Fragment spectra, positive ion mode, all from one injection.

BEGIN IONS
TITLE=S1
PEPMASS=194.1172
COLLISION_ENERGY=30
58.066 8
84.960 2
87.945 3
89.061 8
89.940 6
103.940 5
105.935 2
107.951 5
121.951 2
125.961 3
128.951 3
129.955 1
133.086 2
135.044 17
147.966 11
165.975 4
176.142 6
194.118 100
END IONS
Losses from the precursor: C3H9N to 135.044. Low-mass fragments fit 133.086 C6H13O3+. Elutes at 4.7 min.

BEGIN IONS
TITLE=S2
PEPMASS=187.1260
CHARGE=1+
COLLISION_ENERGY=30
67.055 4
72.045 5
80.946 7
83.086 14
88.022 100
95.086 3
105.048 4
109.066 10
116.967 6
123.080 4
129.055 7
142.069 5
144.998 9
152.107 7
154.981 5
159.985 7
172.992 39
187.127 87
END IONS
C9H19N2S+; most likely C9H18N2S as [M+H]+. No structure assigned. Elutes at 4.7 min.
Chance of each structure for C9H18N2S [M+H]+: 3-cyclohexyl-1,1-dimethylthiourea, CN(C)C(=S)NC1CCCCC1 (0.34); something else (0.66)

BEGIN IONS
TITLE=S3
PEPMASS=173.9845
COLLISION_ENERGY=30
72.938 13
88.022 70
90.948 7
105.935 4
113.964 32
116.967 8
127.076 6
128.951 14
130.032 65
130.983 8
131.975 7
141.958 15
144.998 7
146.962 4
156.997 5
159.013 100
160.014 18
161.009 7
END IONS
Reads as inorganic or metal-containing ion. Elutes at 4.8 min.

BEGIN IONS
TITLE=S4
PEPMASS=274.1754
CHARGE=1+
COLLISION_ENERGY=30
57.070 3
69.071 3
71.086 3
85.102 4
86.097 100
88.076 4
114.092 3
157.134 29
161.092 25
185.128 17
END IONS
C12H24N3O4+; most likely C12H23N3O4 as [M+H]+. No structure assigned. Likely class: Polypeptides. Elutes at 4.8 min.
Chance of each structure for C12H23N3O4 [M+H]+: Ile-Ala-Ala, CCC(C)C(N)C(=O)NC(C)C(=O)NC(C)C(=O)O (0.13); Leu-Ala-Ala, CC(C)CC(N)C(=O)NC(C)C(=O)NC(C)C(=O)O (0.07); Ala-Ile-Ala, CCC(C)C(NC(=O)C(C)N)C(=O)NC(C)C(=O)O (0.05); Ala-Leu-Ala, CC(C)CC(NC(=O)C(C)N)C(=O)NC(C)C(=O)O (0.03); something else (0.72)

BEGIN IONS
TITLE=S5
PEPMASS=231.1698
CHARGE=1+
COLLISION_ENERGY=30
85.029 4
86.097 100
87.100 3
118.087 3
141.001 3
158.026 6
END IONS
[M+H]+ of C11H22N2O3; a weak lead is H-Ile-Val-OH, CCC(C)C(N)C(=O)NC(C(=O)O)C(C)C or something close to it. Likely class: Carboxylic acids and derivatives. Elutes at 4.8 min.
Chance of each structure for C11H22N2O3 [M+H]+: H-Ile-Val-OH, CCC(C)C(N)C(=O)NC(C(=O)O)C(C)C (0.51); Leucylvaline, CC(C)CC(N)C(=O)NC(C(=O)O)C(C)C (0.06); something else (0.43)

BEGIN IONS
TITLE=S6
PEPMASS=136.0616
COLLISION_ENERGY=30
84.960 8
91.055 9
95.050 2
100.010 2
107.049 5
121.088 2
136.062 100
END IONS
Best ion formula, uncertain: C5H6N5+. May be an in-source fragment. Elutes at 4.8 min.

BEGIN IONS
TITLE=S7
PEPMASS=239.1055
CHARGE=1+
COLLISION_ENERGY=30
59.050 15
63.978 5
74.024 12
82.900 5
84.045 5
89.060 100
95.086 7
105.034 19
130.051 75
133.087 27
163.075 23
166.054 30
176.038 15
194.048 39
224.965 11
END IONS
Losses from the precursor: C2H7N to 194.048. C8H19N2O4S+; most likely C8H15NO4S as [M+NH4]+. No structure assigned. Likely class: Carboxylic acids and derivatives. Elutes at 4.8 min.

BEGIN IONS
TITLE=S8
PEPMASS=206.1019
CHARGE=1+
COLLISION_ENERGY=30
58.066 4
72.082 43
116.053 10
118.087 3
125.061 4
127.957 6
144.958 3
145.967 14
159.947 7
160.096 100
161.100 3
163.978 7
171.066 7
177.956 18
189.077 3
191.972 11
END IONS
Losses from the precursor: CH2O2 to 160.096. C8H16NO5+; most likely C8H15NO5 as [M+H]+. No structure assigned. Likely class: Carboxylic acids and derivatives. Elutes at 4.8 min.
Chance of each structure for C8H15NO5 [M+H]+: CC(C)C(NC(=O)C(O)CO)C(=O)O (in silico) (0.12); something else (0.88)

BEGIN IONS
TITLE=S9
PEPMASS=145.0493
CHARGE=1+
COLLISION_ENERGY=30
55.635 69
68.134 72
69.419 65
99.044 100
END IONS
Losses from the precursor: CH2O2 to 99.044. The ion is C6H9O4+. A better scan would help confirm this. Some main peaks are unassigned, so the spectrum may be mixed. Elutes at 4.8 min.

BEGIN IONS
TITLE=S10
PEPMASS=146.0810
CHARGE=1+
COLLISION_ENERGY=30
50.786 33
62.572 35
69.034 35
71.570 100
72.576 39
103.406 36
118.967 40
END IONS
The ion is C6H12NO3+. A better scan would help confirm this. Some main peaks are unassigned, so the spectrum may be mixed. Elutes at 4.8 min.

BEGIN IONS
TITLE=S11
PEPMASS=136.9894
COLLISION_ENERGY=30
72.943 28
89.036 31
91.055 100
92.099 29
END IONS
Probably not a sample metabolite as such: iron adduct ion, FeC2H9O3+. A better scan would help confirm this. Elutes at 4.9 min.

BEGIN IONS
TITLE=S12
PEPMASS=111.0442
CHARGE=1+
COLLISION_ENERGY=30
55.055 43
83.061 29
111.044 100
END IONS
C6H7O2+; most likely C6H6O2 as [M+H]+. No structure assigned. A better scan would help confirm this. Elutes at 4.9 min.
Chance of each structure for C6H6O2 [M+H]+: Hydroquinone, Oc1ccc(O)cc1 (0.05); Resorcinol, Oc1cccc(O)c1 (0.05); Catechol, Oc1ccccc1O (0.04); methyl (E)-pent-2-en-4-ynoate, C#CC=CC(=O)OC (0.04); something else (0.82)

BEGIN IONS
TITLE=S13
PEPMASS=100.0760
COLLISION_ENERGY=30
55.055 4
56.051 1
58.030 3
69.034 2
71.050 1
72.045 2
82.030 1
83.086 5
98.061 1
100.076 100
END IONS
Losses from the precursor: C2H4 to 72.045, CH5N to 69.034, C3H6 to 58.030, CH3NO to 55.055. Low-mass fragments fit 98.061 C5H8NO+, 72.045 C3H6NO+, 71.050 C4H7O+, 69.034 C4H5O+. Elutes at 4.9 min.

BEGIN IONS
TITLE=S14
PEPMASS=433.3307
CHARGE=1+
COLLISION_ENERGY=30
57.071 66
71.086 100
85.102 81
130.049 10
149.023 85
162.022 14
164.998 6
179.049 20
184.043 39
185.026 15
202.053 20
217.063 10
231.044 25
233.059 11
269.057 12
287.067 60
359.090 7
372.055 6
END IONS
C27H45O4+; most likely C27H44O4 as [M+H]+. No structure assigned. Likely class: Benzene and substituted derivatives. A better scan would help confirm this. The spectrum may be mixed. Elutes at 4.9 min.
Chance of each structure for C27H44O4 [M+H]+: CC(C)CCCCCCCOC(=O)c1ccccc1C(=O)OCCCCCCC(C)C (0.12); 2-O-decyl 1-O-nonyl benzene-1,2-dicarboxylate, CCCCCCCCCCOC(=O)c1ccccc1C(=O)OCCCCCCCCC (0.08); something else (0.80)

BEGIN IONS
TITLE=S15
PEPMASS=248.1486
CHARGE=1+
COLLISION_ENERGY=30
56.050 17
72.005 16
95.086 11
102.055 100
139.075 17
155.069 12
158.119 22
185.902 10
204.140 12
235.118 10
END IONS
Best ion formula, uncertain: C11H22NO5+. Elutes at 4.9 min.
Chance of each structure for C11H21NO5 [M+H]+: 2-[butoxycarbonyl(methyl)amino]ethyl ethyl carbonate, CCCCOC(=O)N(C)CCOC(=O)OCC (0.12); something else (0.88)

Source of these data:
Organism or sample type: Homo sapiens
MS platform: Agilent 6545 QTOF
Strain: MDA-MB-231
Extract: 80% methanol
Material: breast cancer cells
Genotype: control (empty vector)
This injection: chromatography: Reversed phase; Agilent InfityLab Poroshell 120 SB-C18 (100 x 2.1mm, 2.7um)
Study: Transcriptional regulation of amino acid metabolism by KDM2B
